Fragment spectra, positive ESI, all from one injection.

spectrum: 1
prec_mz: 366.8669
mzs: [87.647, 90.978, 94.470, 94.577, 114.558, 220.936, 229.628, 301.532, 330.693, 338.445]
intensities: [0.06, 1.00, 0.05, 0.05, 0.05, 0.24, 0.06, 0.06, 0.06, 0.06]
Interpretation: Likely inorganic or metal-containing ion. A better scan would help confirm this. Confidence 0.78. tR 21.3 min. CE 25.

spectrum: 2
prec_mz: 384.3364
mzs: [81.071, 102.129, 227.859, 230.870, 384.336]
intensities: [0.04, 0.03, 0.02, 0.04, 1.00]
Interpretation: The ion is C27H43O+. The selected precursor is its M+1 isotope peak. tR 21.2 min. CE 25.

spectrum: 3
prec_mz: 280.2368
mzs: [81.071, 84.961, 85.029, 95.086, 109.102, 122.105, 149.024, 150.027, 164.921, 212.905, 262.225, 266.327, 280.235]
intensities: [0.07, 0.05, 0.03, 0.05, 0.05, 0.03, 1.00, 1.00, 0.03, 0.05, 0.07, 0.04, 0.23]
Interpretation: The ion is C18H31O2+. The selected precursor is its M+1 isotope peak. The spectrum may be mixed. tR 21.2 min. CE 25.

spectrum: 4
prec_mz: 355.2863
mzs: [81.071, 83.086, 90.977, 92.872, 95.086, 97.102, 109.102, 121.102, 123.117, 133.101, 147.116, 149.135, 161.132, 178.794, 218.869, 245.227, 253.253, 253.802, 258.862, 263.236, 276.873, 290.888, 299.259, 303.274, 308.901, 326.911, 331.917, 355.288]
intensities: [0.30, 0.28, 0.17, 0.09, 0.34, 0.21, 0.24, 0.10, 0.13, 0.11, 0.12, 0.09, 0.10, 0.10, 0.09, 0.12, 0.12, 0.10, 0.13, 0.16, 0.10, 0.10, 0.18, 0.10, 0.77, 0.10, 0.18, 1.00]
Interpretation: Tentative composition C21H39O4+. Another ion of the same compound would help confirm this. tR 21.1 min. CE 25.

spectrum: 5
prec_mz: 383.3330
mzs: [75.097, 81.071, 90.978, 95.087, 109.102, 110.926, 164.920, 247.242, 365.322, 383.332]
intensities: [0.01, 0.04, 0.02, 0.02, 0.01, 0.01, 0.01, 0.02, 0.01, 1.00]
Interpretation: The ion is C27H43O+. tR 21.3 min. CE 25.

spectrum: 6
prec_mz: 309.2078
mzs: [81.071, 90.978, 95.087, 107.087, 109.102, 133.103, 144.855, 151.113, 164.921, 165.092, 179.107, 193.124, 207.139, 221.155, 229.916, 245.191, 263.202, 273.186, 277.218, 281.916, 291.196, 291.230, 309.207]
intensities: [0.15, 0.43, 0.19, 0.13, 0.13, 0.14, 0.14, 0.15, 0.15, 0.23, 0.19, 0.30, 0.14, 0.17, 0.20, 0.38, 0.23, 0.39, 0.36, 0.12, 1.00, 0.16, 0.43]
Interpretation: The ion is C18H29O4+. The spectrum may be mixed. tR 21.4 min. CE 25.

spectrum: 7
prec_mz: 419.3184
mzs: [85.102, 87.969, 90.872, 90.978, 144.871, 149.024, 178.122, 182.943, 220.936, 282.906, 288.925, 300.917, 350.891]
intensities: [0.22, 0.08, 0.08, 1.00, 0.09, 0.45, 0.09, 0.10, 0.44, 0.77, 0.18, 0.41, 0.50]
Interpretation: The ion is C26H43O4+. Much of the strong signal is not assigned to this ion. The spectrum may be mixed. tR 21.3 min. CE 25.

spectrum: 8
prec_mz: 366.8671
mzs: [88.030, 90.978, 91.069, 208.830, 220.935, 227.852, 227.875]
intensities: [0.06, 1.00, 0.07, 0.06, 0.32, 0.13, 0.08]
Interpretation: Likely inorganic or metal-containing ion. Confidence 0.65. tR 21.1 min. CE 25.

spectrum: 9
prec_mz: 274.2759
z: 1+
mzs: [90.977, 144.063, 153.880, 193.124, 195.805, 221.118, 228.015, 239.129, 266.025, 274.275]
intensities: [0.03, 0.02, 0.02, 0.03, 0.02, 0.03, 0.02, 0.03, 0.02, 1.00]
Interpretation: Tentative composition C16H36NO2+. A better scan would help confirm this. The spectrum may be mixed. tR 21.4 min. CE 25.

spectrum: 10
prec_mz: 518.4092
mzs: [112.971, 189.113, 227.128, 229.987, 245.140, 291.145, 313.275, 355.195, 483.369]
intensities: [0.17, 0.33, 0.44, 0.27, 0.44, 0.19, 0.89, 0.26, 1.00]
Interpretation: The ion is C28H56NO7+. tR 21.2 min. CE 25.

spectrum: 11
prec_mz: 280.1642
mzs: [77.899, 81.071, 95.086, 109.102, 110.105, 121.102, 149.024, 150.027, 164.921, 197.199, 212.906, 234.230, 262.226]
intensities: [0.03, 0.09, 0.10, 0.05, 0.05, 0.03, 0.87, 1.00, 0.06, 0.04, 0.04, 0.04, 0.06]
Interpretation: The ion is C16H23O4+. The selected precursor is its M+1 isotope peak. tR 21.2 min. CE 25.

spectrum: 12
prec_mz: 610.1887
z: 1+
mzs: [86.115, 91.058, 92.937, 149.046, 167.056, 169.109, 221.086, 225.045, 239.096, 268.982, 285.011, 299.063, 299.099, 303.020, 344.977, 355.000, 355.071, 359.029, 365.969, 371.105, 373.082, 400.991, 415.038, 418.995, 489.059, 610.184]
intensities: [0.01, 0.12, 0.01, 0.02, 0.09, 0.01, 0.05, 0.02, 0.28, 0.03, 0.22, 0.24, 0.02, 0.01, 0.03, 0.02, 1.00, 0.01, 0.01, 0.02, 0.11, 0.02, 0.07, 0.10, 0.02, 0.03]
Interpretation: Likely siloxane background ion. Confidence 0.95. tR 21.3 min. CE 25.

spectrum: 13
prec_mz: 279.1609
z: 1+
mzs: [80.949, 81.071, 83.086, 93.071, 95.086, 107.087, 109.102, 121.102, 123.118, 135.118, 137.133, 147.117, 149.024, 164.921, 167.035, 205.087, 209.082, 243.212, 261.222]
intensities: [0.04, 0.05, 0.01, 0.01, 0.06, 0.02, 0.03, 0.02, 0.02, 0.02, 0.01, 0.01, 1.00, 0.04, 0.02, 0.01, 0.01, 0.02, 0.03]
annotation: [null, "C6H9+", null, null, "C7H11+", null, null, null, null, null, null, null, "C8H5O3+", null, null, null, null, null, null]
Interpretation: Likely formula C16H22O4 ([M+H]+, ion C16H23O4+). Likely class: Benzene and substituted derivatives. Confidence 0.97. tR 21.2 min. CE 25.
Chance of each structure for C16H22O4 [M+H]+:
Dibutyl phthalate, CCCCOC(=O)c1ccccc1C(=O)OCCCC (0.30)
Diisobutyl phthalate, CC(C)COC(=O)c1ccccc1C(=O)OCC(C)C (0.07)
MEHP, CCCCC(CC)COC(=O)c1ccccc1C(=O)O (0.05)
not listed (0.58)

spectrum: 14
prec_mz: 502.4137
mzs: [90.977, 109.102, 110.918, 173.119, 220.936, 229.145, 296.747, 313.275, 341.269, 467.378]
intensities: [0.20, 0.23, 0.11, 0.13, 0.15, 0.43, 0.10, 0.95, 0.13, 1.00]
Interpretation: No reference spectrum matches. Formula: undetermined. Losses from the precursor: H2O + NH3 to 467.378. Small ions: 109.102 C8H13+. tR 21.2 min. CE 25.

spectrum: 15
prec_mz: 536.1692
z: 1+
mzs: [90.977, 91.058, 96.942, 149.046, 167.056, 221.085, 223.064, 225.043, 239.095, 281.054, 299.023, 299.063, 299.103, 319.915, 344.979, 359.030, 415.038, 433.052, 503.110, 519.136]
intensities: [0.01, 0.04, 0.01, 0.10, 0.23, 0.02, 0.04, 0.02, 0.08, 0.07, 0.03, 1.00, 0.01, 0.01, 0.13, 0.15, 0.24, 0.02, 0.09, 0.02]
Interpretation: Likely siloxane background ion. Confidence 0.95. tR 21.3 min. CE 25.

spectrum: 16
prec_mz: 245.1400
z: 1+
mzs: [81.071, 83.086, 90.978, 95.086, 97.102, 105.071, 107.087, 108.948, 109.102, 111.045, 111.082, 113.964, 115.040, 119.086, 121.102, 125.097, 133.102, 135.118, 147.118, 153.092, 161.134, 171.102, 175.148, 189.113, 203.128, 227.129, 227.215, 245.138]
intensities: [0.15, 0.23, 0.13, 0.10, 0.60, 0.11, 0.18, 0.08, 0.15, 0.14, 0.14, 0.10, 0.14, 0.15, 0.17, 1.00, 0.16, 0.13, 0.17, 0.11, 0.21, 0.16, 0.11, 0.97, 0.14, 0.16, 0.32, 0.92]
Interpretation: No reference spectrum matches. Formula: undetermined. Small ions: 135.118 C10H15+, 121.102 C9H13+, 115.040 C5H7O3+, 111.082 C7H11O+, 111.045 C6H7O2+, 109.102 C8H13+, 107.087 C8H11+, 97.102 C7H13+, 95.086 C7H11+, 83.086 C6H11+, 81.071 C6H9+. The spectrum may be mixed. tR 21.2 min. CE 25.

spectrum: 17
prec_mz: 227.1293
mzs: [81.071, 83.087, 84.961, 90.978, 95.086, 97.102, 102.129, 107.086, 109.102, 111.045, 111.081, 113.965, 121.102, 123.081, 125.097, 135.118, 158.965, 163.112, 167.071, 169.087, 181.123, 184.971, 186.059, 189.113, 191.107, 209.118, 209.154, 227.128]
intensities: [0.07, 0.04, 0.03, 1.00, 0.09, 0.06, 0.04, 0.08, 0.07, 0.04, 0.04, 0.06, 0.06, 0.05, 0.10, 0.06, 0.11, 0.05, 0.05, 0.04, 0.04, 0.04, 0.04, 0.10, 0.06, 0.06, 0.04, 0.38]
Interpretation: Tentative composition C12H19O4+. Much of the strong signal is not assigned to this ion. The spectrum may be mixed. tR 21.4 min. CE 25.

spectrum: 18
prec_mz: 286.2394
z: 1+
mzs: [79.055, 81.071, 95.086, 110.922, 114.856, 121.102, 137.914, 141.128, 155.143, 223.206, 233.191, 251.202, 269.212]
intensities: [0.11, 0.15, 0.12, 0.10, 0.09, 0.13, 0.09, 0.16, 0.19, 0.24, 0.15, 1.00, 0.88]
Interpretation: Likely formula C16H28O3 ([M+NH4]+, ion C16H32NO3+). tR 21.3 min. CE 25.

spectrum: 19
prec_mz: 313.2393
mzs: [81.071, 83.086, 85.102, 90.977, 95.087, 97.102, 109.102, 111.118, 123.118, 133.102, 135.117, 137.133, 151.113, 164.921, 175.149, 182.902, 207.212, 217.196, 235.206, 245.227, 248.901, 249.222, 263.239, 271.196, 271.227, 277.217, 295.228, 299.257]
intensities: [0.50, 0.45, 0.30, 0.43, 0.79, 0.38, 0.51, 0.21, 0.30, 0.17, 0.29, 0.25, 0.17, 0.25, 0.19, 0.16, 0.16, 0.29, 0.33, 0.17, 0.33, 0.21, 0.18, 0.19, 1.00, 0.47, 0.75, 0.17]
annotation: ["C6H9+", "C6H11+", "C6H13+", null, "C7H11+", "C7H13+", "C8H13+", "C8H15+", "C9H15+", "C10H13+", "C10H15+", "C10H17+", "C10H15O+", null, null, null, "C15H27+", null, null, null, null, null, null, null, null, null, null, null]
Interpretation: The ion is C18H33O4+. Confidence 0.97. The spectrum may be mixed. tR 21.4 min. CE 25.

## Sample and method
Source: Mus musculus
Instrument: Thermo Q Exactive Plus Orbitrap
Study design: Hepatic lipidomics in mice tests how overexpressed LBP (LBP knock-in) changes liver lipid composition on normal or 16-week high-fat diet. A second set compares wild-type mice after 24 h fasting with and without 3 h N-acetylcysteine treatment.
Method: positive mode, reversed phase C18
Genotype: LBP overexpression knock-in (LBP KI/KI)
Time: 16 weeks
Treatment: normal diet
Material: liver
Study: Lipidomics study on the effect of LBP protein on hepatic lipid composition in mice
